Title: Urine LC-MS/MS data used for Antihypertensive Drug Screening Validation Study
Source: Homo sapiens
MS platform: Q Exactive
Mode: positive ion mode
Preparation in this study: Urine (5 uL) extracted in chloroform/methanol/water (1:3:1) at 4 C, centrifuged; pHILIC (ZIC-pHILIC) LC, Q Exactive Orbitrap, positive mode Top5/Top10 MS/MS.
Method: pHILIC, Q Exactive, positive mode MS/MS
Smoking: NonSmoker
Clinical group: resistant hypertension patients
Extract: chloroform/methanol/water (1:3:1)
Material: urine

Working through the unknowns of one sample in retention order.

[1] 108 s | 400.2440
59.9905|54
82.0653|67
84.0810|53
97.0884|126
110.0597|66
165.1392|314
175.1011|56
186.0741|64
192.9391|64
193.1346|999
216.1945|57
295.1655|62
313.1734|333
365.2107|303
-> By mass alone: 110.0597 C6H8NO+, 84.0810 C5H10N+, 82.0653 C5H8N+.

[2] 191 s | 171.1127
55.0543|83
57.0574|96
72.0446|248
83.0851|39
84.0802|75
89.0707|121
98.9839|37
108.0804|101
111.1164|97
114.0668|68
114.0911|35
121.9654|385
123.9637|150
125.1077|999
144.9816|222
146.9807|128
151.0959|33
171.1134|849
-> By mass alone: 125.1077 C7H13N2+, 108.0804 C7H10N+, 89.0707 C3H9N2O+, 72.0446 C3H6NO+, 55.0543 C4H7+.

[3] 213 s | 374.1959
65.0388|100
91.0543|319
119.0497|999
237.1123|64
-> By mass alone: 91.0543 C7H7+, 65.0388 C5H5+. Commonly read as 91.0543 (benzyl or tropylium), though other structures fit.

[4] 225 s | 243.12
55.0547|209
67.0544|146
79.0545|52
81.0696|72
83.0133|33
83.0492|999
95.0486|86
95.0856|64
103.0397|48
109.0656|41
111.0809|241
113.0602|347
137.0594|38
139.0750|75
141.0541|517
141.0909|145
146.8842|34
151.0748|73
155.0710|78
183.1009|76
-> By mass alone: 81.0696 C6H9+, 79.0545 C6H7+, 67.0544 C5H7+, 55.0547 C4H7+.

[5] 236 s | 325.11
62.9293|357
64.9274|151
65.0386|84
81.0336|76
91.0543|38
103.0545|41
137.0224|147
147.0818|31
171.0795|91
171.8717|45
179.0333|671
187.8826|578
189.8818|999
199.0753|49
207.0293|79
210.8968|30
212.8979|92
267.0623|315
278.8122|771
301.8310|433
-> By mass alone: 81.0336 C5H5O+, 65.0386 C5H5+.

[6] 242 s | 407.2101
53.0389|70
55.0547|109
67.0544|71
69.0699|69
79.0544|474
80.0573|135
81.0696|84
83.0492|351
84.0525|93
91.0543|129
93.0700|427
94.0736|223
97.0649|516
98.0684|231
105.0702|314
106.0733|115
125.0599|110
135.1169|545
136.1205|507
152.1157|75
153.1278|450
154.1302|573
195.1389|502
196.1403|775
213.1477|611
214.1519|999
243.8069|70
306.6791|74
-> By mass alone: 153.1278 C10H17O+, 135.1169 C10H15+, 125.0599 C7H9O2+, 105.0702 C8H9+, 97.0649 C6H9O+, 93.0700 C7H9+, 91.0543 C7H7+, 83.0492 C5H7O+, 81.0696 C6H9+, 79.0544 C6H7+, 69.0699 C5H9+, 67.0544 C5H7+, 55.0547 C4H7+, 53.0389 C4H5+.

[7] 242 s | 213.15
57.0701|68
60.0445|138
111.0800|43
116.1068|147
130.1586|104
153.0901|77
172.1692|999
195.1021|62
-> By mass alone: 57.0701 C4H9+.

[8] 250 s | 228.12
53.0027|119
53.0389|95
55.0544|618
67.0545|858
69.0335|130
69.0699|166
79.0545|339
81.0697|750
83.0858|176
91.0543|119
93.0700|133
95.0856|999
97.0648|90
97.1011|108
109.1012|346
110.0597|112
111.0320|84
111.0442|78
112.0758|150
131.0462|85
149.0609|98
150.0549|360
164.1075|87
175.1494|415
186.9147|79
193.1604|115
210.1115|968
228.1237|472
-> By mass alone: 97.1011 C7H13+, 83.0858 C6H11+, 69.0699 C5H9+, 55.0544 C4H7+.

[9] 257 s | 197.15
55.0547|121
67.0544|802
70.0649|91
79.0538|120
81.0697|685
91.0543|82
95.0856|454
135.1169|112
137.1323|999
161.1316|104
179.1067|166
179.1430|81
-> No confident match or formula.

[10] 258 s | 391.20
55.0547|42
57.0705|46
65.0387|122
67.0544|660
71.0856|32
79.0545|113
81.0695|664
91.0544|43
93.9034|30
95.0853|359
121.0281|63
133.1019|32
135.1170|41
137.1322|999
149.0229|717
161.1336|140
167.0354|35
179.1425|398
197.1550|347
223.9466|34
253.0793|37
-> By mass alone: 149.0229 C8H5O3+, 137.1322 C10H17+, 121.0281 C7H5O2+, 95.0853 C7H11+, 81.0695 C6H9+, 79.0545 C6H7+, 67.0544 C5H7+, 65.0387 C5H5+. Commonly read as 149.0229 (phthalate), though other structures fit.

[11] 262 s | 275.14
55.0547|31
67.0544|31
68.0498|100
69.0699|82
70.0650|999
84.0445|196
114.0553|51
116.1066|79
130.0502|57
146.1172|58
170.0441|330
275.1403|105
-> By mass alone: 130.0502 C5H8NO3+, 116.1066 C6H14NO+, 114.0553 C5H8NO2+, 84.0445 C4H6NO+, 70.0650 C4H8N+, 69.0699 C5H9+, 68.0498 C4H6N+. Commonly read as 84.0445 (glutamate or glutamine fragment), 70.0650 (proline immonium), though other structures fit.

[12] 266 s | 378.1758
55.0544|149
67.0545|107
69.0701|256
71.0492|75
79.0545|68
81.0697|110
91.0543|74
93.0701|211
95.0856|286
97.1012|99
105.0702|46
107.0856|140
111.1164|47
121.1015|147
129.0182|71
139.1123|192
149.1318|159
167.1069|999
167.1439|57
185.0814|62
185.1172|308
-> By mass alone: 167.1069 C10H15O2+, 129.0182 C5H5O4+, 121.1015 C9H13+, 107.0856 C8H11+, 97.1012 C7H13+, 95.0856 C7H11+, 93.0701 C7H9+, 91.0543 C7H7+, 81.0697 C6H9+, 79.0545 C6H7+, 71.0492 C4H7O+, 69.0701 C5H9+, 67.0545 C5H7+, 55.0544 C4H7+.

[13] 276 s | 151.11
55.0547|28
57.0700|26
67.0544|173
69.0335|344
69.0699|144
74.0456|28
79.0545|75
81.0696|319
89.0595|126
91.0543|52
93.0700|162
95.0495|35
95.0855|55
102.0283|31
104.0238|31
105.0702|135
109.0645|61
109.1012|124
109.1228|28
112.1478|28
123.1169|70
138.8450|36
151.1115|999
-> By mass alone: 123.1169 C9H15+, 109.1012 C8H13+, 109.0645 C7H9O+, 105.0702 C8H9+, 95.0855 C7H11+, 93.0700 C7H9+, 91.0543 C7H7+, 81.0696 C6H9+, 79.0545 C6H7+, 69.0699 C5H9+, 69.0335 C4H5O+, 67.0544 C5H7+, 57.0700 C4H9+, 55.0547 C4H7+. Commonly read as 91.0543 (benzyl or tropylium), though other structures fit.

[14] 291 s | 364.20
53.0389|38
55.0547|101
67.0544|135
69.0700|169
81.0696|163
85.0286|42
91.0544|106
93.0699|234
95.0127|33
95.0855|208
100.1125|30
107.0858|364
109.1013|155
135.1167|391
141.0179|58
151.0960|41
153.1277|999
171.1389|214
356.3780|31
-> By mass alone: 153.1277 C10H17O+, 141.0179 C6H5O4+, 135.1167 C10H15+, 109.1013 C8H13+, 107.0858 C8H11+, 95.0855 C7H11+, 93.0699 C7H9+, 91.0544 C7H7+, 81.0696 C6H9+, 69.0700 C5H9+, 67.0544 C5H7+, 55.0547 C4H7+.

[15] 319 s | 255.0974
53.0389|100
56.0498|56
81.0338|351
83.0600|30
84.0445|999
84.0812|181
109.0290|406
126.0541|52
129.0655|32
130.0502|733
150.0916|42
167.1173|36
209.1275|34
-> By mass alone: 130.0502 C5H8NO3+, 84.0812 C5H10N+, 84.0445 C4H6NO+, 81.0338 C5H5O+, 56.0498 C3H6N+, 53.0389 C4H5+. Commonly read as 84.0812 (lysine or pipecolate immonium), 84.0445 (glutamate or glutamine fragment), though other structures fit.
